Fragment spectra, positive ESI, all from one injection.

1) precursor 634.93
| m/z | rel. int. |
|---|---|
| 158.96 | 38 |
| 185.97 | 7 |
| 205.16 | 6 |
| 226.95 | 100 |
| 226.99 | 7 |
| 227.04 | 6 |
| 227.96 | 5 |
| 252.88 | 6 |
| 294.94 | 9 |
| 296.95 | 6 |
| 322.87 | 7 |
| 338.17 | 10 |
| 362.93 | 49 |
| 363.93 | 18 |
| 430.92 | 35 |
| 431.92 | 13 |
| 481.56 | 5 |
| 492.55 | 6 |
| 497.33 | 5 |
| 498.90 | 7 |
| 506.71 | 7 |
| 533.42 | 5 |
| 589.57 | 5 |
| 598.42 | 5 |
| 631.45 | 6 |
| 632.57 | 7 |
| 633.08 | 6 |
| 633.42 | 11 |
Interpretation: Reads as inorganic or metal-containing ion. Confidence 0.80. Retention 11.0 min.

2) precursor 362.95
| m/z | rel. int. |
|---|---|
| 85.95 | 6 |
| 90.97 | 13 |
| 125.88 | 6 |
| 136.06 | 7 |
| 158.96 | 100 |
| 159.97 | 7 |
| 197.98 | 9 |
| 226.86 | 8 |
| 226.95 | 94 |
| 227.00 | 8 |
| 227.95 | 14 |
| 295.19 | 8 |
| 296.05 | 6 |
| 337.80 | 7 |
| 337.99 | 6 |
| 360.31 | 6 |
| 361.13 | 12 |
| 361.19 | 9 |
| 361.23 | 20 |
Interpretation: Reads as inorganic or metal-containing ion. Confidence 0.80. Retention 11.3 min.

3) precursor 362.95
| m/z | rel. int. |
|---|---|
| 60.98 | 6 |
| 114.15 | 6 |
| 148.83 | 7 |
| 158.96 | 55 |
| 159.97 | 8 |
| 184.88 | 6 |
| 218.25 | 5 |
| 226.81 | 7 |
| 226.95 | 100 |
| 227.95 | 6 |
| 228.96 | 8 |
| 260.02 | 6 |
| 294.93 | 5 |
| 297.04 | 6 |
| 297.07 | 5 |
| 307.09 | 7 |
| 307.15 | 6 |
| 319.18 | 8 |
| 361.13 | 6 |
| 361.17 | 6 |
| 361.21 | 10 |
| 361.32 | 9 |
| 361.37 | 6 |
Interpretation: Reads as inorganic or metal-containing ion. Confidence 0.80. Retention 10.8 min.

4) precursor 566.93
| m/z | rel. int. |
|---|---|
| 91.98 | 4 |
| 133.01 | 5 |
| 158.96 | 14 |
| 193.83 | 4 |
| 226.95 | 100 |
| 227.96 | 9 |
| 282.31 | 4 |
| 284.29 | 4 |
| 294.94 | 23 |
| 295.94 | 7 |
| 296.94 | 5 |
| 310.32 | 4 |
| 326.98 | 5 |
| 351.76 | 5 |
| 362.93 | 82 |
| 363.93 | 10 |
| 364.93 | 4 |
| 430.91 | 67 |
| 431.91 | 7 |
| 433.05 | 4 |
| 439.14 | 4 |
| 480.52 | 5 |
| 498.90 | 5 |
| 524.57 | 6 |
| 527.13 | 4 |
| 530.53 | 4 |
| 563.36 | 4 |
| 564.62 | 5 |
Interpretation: Reads as inorganic or metal-containing ion. Confidence 0.80. Retention 11.4 min.

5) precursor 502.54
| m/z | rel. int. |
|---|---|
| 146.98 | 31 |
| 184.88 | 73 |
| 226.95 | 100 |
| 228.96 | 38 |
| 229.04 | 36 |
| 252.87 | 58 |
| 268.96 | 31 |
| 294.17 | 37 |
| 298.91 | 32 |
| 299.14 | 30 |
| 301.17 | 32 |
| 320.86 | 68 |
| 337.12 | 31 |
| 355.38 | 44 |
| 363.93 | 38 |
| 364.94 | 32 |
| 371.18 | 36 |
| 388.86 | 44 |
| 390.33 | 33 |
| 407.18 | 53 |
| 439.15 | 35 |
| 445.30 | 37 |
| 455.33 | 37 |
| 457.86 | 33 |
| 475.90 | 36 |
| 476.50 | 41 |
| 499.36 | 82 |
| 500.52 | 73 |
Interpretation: Ion formula probably C33H69NNa+. This ion alone may not settle the call. Retention 11.0 min.

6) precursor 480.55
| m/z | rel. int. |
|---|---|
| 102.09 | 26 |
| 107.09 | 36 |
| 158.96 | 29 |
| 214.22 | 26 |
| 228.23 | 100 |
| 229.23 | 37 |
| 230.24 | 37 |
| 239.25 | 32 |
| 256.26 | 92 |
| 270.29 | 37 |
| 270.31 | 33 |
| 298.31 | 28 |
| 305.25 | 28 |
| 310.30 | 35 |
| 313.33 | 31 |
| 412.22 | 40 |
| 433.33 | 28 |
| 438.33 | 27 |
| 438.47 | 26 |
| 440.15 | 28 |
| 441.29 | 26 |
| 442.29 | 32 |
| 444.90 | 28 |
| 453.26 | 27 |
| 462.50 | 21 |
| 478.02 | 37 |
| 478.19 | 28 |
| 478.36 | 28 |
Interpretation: Ion formula probably C33H70N+. A better scan would help confirm this. Retention 11.3 min.

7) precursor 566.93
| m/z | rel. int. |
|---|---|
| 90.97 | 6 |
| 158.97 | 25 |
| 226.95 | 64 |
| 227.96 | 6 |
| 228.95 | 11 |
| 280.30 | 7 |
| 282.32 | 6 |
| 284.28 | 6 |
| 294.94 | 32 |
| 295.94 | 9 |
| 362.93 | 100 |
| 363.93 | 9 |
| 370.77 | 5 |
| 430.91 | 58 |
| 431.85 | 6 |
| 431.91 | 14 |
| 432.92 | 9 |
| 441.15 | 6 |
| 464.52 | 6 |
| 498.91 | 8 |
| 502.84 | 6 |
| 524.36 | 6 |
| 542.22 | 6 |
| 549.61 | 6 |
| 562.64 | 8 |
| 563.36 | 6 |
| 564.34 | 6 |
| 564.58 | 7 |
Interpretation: Reads as inorganic or metal-containing ion. Confidence 0.80. Retention 10.8 min.

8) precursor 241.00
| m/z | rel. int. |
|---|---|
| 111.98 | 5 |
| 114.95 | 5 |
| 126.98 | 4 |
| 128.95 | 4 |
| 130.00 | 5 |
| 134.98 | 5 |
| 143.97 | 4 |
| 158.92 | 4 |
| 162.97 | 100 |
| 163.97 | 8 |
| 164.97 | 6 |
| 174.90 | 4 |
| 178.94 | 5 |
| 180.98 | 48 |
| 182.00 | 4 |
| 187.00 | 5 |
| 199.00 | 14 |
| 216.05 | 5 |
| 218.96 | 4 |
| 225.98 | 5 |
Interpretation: Ion formula probably C8H11Cl2O4+. A better scan would help confirm this. Retention 1.0 min.

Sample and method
Organism: Cyanobacteria
Mass spectrometer: maXis
Preparation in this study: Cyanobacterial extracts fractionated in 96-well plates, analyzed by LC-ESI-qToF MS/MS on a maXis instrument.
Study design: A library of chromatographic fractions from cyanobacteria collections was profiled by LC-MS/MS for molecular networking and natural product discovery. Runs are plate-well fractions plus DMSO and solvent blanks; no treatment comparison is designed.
Sample: method: LC-ESI-qToF MS/MS, maXis
Dataset: Cyanobacteria
